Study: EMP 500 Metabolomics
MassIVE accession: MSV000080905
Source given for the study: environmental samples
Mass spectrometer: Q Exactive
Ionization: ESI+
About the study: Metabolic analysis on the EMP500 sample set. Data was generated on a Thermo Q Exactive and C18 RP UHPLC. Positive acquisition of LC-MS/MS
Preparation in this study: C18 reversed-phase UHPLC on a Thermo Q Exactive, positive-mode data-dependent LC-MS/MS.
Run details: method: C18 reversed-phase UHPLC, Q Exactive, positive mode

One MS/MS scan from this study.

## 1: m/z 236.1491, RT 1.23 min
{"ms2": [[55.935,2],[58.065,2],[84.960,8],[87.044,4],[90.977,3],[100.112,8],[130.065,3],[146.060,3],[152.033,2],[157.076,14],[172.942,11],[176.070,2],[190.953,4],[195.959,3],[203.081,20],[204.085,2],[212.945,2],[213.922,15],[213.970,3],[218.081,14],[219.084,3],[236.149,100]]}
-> Tentative composition C10H22NO5+. Another ion of the same compound would help confirm this.
